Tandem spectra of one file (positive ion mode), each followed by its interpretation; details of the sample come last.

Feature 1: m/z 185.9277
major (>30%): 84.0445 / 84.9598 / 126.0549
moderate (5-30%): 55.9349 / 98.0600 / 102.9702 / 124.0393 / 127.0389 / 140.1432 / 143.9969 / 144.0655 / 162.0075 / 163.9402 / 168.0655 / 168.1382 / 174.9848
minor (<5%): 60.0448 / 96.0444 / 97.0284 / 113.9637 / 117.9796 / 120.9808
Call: No annotation. RT 0.9 min.

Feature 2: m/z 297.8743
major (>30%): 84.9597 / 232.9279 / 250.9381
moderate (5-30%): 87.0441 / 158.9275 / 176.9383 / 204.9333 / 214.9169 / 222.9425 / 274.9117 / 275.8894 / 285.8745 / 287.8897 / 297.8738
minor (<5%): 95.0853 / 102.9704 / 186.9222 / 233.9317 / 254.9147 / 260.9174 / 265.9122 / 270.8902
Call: Reads as inorganic or metal-containing ion. Confidence 0.80. RT 0.5 min.

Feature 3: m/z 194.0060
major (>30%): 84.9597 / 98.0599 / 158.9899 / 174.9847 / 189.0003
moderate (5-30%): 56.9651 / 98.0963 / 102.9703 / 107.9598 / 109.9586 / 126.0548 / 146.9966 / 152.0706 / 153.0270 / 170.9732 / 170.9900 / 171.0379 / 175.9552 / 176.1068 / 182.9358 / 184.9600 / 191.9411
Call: Unknown. RT 0.3 min.

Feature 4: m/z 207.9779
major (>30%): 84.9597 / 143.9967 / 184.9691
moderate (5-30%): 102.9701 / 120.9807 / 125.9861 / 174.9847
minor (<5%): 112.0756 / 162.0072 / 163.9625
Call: Reads as inorganic or metal-containing ion. Confidence 0.80. RT 4.2 min.

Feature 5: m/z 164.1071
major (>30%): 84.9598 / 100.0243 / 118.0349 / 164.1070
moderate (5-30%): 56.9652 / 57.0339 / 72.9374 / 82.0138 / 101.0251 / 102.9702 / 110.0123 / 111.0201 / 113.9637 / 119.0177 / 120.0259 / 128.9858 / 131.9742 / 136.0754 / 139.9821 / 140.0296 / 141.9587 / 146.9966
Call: Tentative composition C10H14NO+. This scan alone may not settle the call. Some main peaks are unassigned, so the spectrum may be mixed. RT 3.9 min.

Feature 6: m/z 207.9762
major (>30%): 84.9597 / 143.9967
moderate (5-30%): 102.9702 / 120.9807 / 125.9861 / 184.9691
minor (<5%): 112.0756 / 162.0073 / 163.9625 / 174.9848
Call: Reads as inorganic or metal-containing ion. Confidence 0.80. RT 5.3 min.

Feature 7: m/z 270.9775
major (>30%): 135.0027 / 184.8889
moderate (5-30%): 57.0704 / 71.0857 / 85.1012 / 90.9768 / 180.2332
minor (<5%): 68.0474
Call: Small ions: 57.0704 C4H9+. RT 8.8 min.

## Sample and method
Mass spectrometer: Q Exactive
Study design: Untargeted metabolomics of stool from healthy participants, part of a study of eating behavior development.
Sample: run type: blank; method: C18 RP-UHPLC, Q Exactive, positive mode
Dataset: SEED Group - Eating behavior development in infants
